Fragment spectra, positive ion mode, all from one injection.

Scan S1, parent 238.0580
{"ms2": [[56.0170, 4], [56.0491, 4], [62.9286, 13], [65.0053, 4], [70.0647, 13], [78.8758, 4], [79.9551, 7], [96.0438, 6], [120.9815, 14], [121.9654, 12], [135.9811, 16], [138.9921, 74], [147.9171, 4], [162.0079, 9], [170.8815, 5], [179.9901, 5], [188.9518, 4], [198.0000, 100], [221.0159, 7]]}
The ion is C8H13KN3O3+. This ion alone may not settle the call. Much of the strong signal is not assigned to this ion. The spectrum may be mixed. RT = 4.5 min Energy setting: 35.

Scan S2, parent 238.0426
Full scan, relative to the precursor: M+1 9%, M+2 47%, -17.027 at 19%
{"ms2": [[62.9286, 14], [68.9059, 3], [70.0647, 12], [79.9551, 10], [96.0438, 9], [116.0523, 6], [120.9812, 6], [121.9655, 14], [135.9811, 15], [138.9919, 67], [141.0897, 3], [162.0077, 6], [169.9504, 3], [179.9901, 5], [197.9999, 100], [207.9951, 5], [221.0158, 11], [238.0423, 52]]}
Precursor loses NH3 to 221.0158. RT = 4.5 min Energy setting: 35.

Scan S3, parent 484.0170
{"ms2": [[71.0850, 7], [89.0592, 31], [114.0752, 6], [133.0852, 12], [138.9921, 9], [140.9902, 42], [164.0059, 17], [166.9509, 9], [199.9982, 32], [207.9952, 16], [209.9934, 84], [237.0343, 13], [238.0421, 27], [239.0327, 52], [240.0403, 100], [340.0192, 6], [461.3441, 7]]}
Unassigned. The spectrum may be mixed. RT = 4.5 min Energy setting: 35.

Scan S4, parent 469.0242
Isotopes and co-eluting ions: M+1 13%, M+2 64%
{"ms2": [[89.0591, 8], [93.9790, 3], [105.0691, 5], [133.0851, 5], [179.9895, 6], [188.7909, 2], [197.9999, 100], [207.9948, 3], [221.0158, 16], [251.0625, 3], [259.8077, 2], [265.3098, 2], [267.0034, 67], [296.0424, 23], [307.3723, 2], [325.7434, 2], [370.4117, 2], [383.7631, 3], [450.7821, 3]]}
Formula candidates: C10H19N2O15P2+, score 0.09. RT = 4.5 min Energy setting: 35.

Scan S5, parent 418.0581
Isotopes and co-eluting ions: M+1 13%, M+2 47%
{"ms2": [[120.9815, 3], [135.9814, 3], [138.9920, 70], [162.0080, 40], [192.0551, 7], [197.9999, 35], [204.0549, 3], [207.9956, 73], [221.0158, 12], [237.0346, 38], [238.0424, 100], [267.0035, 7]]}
Likely metal adduct ion. RT = 4.5 min Energy setting: 35.

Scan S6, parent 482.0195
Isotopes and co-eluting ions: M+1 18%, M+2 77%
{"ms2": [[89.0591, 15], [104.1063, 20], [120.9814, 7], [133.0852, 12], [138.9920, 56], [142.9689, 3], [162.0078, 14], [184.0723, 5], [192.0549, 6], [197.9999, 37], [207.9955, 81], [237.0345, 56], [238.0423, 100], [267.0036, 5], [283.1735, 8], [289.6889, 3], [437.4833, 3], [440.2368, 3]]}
No annotation. RT = 4.5 min Energy setting: 35.

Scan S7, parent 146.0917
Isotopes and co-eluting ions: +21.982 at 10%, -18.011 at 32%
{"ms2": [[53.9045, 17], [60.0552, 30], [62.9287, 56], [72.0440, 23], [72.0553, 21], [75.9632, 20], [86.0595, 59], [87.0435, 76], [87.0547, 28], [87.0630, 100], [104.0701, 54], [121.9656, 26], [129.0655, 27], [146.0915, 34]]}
Ion C5H12N3O2+, likely [M+H]+ of C5H11N3O2; structure open. Likely class: Carboxylic acids and derivatives. RT = 4.5 min Energy setting: 35.
Peak formulas, by exact mass: 72.0440 C3H6NO+ loss of C2H6N2O; 86.0595 C4H8NO+ loss of CH4N2O; 87.0435 C4H7O2+ loss of CH5N3; 87.0547 C3H7N2O+ loss of C2H5NO; 104.0701 C4H10NO2+ loss of CH2N2; 129.0655 C5H9N2O2+ loss of NH3; 146.0915 C5H12N3O2+ (precursor)

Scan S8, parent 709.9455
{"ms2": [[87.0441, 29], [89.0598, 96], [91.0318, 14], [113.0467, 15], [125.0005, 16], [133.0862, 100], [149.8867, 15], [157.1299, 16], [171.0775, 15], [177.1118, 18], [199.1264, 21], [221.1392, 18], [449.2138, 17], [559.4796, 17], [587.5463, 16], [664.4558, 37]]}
Not annotated. The spectrum may be mixed. RT = 4.6 min Energy setting: 35.

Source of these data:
Organism or sample type: Homo sapiens
Mass spectrometer: Obitrap ID-X Tribrid
Decomposition stage: Fresh
Time: 2-10 days (fresh, pre-placement)
Clinical group: deceased body donor
Material: tibial bone
Method: HILIC, positive ESI, metabolomics
Dataset: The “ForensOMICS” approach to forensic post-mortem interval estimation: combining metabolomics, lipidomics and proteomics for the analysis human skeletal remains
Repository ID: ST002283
